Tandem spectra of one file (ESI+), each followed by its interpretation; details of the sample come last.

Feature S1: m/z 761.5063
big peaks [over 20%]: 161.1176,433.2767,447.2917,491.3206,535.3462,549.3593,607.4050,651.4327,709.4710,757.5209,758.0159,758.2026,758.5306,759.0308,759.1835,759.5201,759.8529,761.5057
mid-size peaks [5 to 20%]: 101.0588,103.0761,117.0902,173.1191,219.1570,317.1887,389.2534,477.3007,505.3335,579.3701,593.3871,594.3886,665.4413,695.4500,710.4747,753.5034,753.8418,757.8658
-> By mass alone: 103.0761 C5H11O2+. Observed at 588 s.

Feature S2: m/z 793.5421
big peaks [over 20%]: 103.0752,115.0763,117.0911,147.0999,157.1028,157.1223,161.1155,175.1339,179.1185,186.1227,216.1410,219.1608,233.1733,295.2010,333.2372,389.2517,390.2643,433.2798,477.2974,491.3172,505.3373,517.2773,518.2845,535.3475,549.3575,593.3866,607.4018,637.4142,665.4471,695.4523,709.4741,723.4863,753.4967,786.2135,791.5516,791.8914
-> Ion formula probably C40H82KO12+. Another ion of the same compound would help confirm this. Observed at 591 s.

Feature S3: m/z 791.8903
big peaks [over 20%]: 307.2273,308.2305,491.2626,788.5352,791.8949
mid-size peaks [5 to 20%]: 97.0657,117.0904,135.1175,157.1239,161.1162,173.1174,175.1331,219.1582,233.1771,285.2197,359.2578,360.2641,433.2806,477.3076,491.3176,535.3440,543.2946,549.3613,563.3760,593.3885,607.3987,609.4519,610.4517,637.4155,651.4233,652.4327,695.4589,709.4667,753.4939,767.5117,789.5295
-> By mass alone: 135.1175 C10H15+, 97.0657 C6H9O+. Observed at 595 s.

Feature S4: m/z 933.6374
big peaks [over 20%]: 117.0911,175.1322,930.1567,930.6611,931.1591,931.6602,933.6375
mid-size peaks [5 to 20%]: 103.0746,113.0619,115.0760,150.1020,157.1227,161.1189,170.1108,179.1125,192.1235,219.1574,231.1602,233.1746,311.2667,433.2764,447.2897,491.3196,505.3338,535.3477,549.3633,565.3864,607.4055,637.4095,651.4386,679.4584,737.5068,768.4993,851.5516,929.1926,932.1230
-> By mass alone: 157.1227 C9H17O2+, 150.1020 C8H12N3+, 115.0760 C6H11O2+. Observed at 595 s.

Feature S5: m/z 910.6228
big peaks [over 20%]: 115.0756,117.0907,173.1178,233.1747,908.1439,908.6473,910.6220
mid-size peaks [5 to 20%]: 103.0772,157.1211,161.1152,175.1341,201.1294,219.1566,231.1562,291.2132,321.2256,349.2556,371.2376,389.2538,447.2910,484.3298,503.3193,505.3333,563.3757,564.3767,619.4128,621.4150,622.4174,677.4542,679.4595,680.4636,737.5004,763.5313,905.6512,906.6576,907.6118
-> By mass alone: 115.0756 C6H11O2+. Observed at 595 s.

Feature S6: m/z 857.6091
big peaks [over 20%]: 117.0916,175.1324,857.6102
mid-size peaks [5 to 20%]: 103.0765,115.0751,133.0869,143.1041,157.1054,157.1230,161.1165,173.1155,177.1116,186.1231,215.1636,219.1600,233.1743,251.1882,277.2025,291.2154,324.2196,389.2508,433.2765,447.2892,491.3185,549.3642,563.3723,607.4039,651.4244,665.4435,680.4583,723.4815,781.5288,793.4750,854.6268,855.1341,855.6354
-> By mass alone: 157.1230 C9H17O2+, 117.0916 C6H13O2+. Observed at 595 s.

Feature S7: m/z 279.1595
big peaks [over 20%]: 149.0236 [C8H5O3+]
mid-size peaks [5 to 20%]: 121.0282 [C7H5O2+],150.0279,167.0361
small peaks [up to 5%]: 151.0286
-> Likely formula C16H22O4 ([M+H]+, ion C16H23O4+). Estimated probability 0.87. Observed at 598 s.
Ranked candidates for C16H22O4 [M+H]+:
di-sec-butyl phthalate, CCC(C)OC(=O)c1ccccc1C(=O)OC(C)CC, p=0.23
Diisobutyl phthalate, CC(C)COC(=O)c1ccccc1C(=O)OCC(C)C, p=0.10
Butyl isobutyl phthalate, CCCCOC(=O)c1ccccc1C(=O)OCC(C)C, p=0.04
none of these, p=0.63

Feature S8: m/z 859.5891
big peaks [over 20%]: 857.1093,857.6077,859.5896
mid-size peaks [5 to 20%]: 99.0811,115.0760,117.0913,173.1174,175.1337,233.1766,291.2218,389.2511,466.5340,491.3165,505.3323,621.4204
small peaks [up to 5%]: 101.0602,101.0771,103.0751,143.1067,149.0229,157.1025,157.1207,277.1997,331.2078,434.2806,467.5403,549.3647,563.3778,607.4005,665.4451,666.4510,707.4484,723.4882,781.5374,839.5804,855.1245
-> Precursor loses HF to 839.5804, C6H6 to 781.5374. By mass alone: 115.0760 C6H11O2+, 101.0602 C5H9O2+, 99.0811 C6H11O+. Observed at 598 s.

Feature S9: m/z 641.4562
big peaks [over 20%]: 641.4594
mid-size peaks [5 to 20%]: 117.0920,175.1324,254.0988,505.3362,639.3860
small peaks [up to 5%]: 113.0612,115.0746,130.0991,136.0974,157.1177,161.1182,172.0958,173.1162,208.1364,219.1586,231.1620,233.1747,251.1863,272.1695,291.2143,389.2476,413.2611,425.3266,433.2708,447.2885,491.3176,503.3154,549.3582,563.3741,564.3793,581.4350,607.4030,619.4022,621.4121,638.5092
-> Precursor loses C2H4O2 to 581.4350. By mass alone: 136.0974 C5H14NO3+, 117.0920 C6H13O2+. Observed at 600 s.

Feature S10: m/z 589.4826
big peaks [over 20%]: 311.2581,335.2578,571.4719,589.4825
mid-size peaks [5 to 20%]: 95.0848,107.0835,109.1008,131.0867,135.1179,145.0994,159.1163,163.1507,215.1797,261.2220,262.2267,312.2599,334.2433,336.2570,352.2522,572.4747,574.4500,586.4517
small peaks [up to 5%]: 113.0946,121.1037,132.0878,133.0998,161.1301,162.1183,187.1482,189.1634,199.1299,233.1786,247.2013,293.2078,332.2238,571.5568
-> Precursor loses H2O to 571.4719. By mass alone: 159.1163 C12H15+, 109.1008 C8H13+, 95.0848 C7H11+. Observed at 603 s.

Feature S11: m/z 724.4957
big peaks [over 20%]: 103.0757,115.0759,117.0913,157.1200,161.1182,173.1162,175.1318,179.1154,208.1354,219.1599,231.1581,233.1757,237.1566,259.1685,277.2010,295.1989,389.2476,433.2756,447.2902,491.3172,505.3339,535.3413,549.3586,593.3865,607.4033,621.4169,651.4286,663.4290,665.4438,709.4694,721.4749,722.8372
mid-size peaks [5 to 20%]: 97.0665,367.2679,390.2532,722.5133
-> By mass alone: 117.0913 C6H13O2+, 115.0759 C6H11O2+, 103.0757 C5H11O2+. Formula candidates: C47H66NO5+, score 0.08. Observed at 605 s.

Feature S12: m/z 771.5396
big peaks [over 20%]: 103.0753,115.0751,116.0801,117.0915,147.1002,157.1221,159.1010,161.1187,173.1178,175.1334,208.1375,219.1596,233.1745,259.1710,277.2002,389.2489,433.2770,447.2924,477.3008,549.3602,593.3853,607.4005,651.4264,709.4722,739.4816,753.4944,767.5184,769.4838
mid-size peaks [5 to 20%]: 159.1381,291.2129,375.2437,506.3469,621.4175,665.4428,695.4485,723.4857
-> By mass alone: 117.0915 C6H13O2+. Observed at 605 s.

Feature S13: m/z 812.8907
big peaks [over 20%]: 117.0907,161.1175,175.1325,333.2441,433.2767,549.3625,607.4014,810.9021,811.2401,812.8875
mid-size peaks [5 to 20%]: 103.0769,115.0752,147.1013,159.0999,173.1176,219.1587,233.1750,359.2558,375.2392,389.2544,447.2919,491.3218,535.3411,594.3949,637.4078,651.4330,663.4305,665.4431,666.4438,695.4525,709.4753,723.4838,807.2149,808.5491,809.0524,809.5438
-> No confident match or formula. Observed at 609 s.

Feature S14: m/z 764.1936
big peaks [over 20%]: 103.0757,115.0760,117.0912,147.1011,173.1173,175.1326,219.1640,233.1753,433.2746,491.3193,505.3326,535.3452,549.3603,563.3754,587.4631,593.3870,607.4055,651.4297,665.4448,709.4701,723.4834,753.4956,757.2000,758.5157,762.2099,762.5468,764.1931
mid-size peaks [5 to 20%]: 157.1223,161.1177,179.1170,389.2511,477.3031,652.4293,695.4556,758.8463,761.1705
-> By mass alone: 115.0760 C6H11O2+, 103.0757 C5H11O2+. Observed at 609 s.

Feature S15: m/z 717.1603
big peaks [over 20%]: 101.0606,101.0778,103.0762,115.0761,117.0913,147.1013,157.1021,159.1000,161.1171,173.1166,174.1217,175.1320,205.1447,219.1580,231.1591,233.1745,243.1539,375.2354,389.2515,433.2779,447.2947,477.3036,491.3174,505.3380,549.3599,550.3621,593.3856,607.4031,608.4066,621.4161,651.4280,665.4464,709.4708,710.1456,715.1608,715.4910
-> By mass alone: 157.1021 C12H13+, 117.0913 C6H13O2+, 115.0761 C6H11O2+, 103.0762 C5H11O2+, 101.0606 C5H9O2+. Observed at 609 s.

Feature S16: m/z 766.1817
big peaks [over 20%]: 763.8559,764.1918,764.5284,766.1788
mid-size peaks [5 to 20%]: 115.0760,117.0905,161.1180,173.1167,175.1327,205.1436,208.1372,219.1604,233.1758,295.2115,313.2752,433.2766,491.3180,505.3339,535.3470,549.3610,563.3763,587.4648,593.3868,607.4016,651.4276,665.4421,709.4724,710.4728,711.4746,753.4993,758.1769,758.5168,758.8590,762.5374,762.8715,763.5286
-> By mass alone: 115.0760 C6H11O2+. Observed at 610 s.

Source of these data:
Source: Cyanobacteria
Acquired on: maXis
Study design: A library of fractions from cyanobacterial collections was profiled by LC-MS/MS for natural product discovery on plates 32, 33 and 34. Runs are fractions of different collections plus solvent blanks; no experimental groups are compared.
Study: Cyanobacteria Plate 32 33 34
Repository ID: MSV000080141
